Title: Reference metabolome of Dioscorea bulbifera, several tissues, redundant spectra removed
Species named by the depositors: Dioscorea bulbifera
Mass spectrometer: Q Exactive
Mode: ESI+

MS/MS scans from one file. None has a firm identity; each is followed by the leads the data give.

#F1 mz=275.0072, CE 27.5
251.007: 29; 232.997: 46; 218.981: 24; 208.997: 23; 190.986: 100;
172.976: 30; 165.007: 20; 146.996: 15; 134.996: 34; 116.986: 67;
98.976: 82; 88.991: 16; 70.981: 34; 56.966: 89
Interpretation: Reads as calcium adduct ion (CaC8H11O8+).

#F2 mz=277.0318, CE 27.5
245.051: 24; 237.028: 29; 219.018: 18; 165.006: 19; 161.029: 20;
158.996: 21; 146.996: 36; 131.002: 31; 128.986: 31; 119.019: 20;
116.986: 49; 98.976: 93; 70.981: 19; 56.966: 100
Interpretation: Reads as calcium adduct ion (CaC5H14N2O7Na+).

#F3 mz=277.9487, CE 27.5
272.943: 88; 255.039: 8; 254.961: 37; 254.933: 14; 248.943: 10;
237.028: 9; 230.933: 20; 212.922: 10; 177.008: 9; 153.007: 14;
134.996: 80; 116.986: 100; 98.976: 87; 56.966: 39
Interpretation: Reads as inorganic or metal-containing ion.

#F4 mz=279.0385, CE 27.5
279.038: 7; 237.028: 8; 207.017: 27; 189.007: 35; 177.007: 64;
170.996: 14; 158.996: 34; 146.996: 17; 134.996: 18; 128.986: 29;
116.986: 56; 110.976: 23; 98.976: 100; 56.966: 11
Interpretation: Reads as calcium adduct ion (CaC8H15O8+).

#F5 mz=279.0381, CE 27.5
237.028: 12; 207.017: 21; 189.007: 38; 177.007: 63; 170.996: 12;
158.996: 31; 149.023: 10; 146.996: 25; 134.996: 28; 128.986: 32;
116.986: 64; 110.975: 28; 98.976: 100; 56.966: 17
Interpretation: Reads as calcium adduct ion (CaC8H15O8+).

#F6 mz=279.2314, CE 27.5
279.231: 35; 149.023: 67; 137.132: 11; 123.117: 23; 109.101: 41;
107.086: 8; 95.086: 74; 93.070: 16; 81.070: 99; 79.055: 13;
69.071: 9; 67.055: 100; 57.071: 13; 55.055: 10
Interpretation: A weak lead: FA 18:2;O, C18H32O3, [M+H-H2O]+.
Peak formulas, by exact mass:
  m/z 55.055 C4H7+
  m/z 57.071 C4H9+
  m/z 67.055 C5H7+
  m/z 69.071 C5H9+
  m/z 79.055 C6H7+
  m/z 81.070 C6H9+ loss of C12H22O2
  m/z 93.070 C7H9+ loss of C11H22O2
  m/z 95.086 C7H11+ loss of C11H20O2
  m/z 107.086 C8H11+ loss of C10H20O2
  m/z 109.101 C8H13+ loss of C10H18O2
  m/z 123.117 C9H15+ loss of C9H16O2
  m/z 137.132 C10H17+ loss of C8H14O2
  m/z 279.231 C18H31O2+ precursor

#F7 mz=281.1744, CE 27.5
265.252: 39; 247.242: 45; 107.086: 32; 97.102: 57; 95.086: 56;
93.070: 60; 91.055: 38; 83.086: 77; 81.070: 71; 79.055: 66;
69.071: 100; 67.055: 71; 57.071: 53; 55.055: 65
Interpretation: Tentative composition C16H25O4+. The call may need more than this one scan.
Peak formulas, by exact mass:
  m/z 55.055 C4H7+
  m/z 57.071 C4H9+
  m/z 67.055 C5H7+
  m/z 69.071 C5H9+
  m/z 79.055 C6H7+
  m/z 81.070 C6H9+
  m/z 83.086 C6H11+ loss of C10H14O4
  m/z 91.055 C7H7+ loss of C9H18O4
  m/z 93.070 C7H9+ loss of C9H16O4
  m/z 95.086 C7H11+ loss of C9H14O4
  m/z 97.102 C7H13+ loss of C9H12O4
  m/z 107.086 C8H11+ loss of C8H14O4

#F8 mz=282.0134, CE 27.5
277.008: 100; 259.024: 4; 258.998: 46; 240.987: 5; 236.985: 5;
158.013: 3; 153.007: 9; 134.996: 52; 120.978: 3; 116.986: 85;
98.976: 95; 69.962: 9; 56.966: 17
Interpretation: Reads as calcium adduct ion (CaC6H12NO9+).

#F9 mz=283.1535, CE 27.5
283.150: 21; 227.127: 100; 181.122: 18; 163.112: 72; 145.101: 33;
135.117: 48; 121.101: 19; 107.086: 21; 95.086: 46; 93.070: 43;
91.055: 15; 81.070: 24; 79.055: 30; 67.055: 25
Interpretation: C15H23O5+; most likely C15H22O5 as [M+H]+. No structure assigned.
Peak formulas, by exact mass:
  m/z 67.055 C5H7+
  m/z 79.055 C6H7+
  m/z 81.070 C6H9+
  m/z 91.055 C7H7+ loss of C8H16O5
  m/z 93.070 C7H9+ loss of C8H14O5
  m/z 95.086 C7H11+ loss of C8H12O5
  m/z 107.086 C8H11+ loss of C7H12O5
  m/z 121.101 C9H13+ loss of C6H10O5
  m/z 135.117 C10H15+ loss of C5H8O5
  m/z 145.101 C11H13+ loss of C4H10O5
  m/z 163.112 C11H15O+ loss of C4H8O4
  m/z 181.122 C11H17O2+ loss of C4H6O3
  m/z 227.127 C12H19O4+ loss of C3H4O

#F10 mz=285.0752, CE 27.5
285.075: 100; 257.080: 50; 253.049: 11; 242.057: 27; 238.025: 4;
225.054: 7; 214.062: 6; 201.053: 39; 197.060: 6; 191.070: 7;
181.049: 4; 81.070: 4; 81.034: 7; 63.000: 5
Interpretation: C16H13O5+; most likely C16H12O5 as [M+H]+. No structure assigned.
Peak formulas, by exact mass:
  m/z 81.034 C5H5O+
  m/z 181.049 C9H9O4+ loss of C7H4O
  m/z 197.060 C13H9O2+ loss of C3H4O3
  m/z 214.062 C13H10O3+•
  m/z 225.054 C14H9O3+ loss of C2H4O2
  m/z 242.057 C14H10O4+•
  m/z 253.049 C15H9O4+ loss of CH4O
  m/z 257.080 C15H13O4+ loss of CO
  m/z 285.075 C16H13O5+ precursor

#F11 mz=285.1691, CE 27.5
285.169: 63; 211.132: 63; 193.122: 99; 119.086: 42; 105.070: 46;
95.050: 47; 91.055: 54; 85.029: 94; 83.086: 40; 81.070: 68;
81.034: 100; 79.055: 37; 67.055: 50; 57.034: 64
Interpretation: C15H25O5+; most likely C15H24O5 as [M+H]+. No structure assigned. Likely class: Fatty Acyls.
Peak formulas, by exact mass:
  m/z 57.034 C3H5O+
  m/z 67.055 C5H7+
  m/z 79.055 C6H7+
  m/z 81.034 C5H5O+
  m/z 81.070 C6H9+
  m/z 83.086 C6H11+
  m/z 85.029 C4H5O2+
  m/z 91.055 C7H7+ loss of C8H18O5
  m/z 95.050 C6H7O+ loss of C9H18O4
  m/z 105.070 C8H9+ loss of C7H16O5
  m/z 119.086 C9H11+ loss of C6H14O5
  m/z 193.122 C12H17O2+ loss of C3H8O3
  m/z 211.132 C12H19O3+ loss of C3H6O2
  m/z 285.169 C15H25O5+ precursor
Structure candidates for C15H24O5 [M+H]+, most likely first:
  O=C(CCCCCCCc1ccco1)OCC(O)CO (in silico), p=0.11
  CCC=CCC1C(=O)CCC1CC(=O)OCC(O)CO, p=0.10
  none of these, p=0.79

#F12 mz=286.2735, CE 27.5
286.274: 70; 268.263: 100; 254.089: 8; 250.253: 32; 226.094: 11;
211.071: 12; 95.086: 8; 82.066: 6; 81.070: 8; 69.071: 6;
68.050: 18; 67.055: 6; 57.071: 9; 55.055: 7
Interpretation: C17H36NO2+; most likely C17H35NO2 as [M+H]+. No structure assigned.
Peak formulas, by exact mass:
  m/z 55.055 C4H7+
  m/z 57.071 C4H9+
  m/z 67.055 C5H7+
  m/z 68.050 C4H6N+
  m/z 69.071 C5H9+
  m/z 81.070 C6H9+
  m/z 82.066 C5H8N+
  m/z 95.086 C7H11+ loss of C10H25NO2
  m/z 250.253 C17H32N+ loss of 2 H2O
  m/z 268.263 C17H34NO+ loss of H2O
  m/z 286.274 C17H36NO2+ precursor

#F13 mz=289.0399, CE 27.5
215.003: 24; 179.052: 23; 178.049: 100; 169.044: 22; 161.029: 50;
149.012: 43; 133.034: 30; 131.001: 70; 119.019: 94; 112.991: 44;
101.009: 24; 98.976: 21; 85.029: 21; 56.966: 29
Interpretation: By mass alone: 85.029 C4H5O2+. No formula scored well. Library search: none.

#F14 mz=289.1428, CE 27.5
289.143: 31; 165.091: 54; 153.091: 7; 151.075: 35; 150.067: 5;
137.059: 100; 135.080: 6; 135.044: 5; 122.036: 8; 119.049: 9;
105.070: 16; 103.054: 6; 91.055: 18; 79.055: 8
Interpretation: Tentatively 4-[2-(3,5-dimethoxyphenyl)ethyl]-2-methoxyphenol, COc1cc(CCc2ccc(O)c(OC)c2)cc(OC)c1 or a related isomer (C17H20O4, [M+H]+). Likely class: Stilbenes.
Peak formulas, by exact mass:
  m/z 79.055 C6H7+
  m/z 91.055 C7H7+ loss of C10H14O4
  m/z 103.054 C8H7+ loss of C9H14O4
  m/z 105.070 C8H9+ loss of C9H12O4
  m/z 119.049 C8H7O+ loss of C9H14O3
  m/z 135.044 C8H7O2+ loss of C9H14O2
  m/z 135.080 C9H11O+ loss of C8H10O3
  m/z 137.059 C8H9O2+ loss of C9H12O2
  m/z 151.075 C9H11O2+ loss of C8H10O2
  m/z 153.091 C9H13O2+ loss of C8H8O2
  m/z 165.091 C10H13O2+ loss of C7H8O2
  m/z 289.143 C17H21O4+ precursor
Structure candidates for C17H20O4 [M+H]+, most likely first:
  4-[2-(3,5-dimethoxyphenyl)ethyl]-2-methoxyphenol, COc1cc(CCc2ccc(O)c(OC)c2)cc(OC)c1, p=0.29
  none of these, p=0.71

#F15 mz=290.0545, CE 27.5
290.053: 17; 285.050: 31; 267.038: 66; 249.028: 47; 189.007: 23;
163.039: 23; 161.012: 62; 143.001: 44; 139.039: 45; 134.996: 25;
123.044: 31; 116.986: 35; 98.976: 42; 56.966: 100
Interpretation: Reads as calcium adduct ion (CaC9H16NO7+).
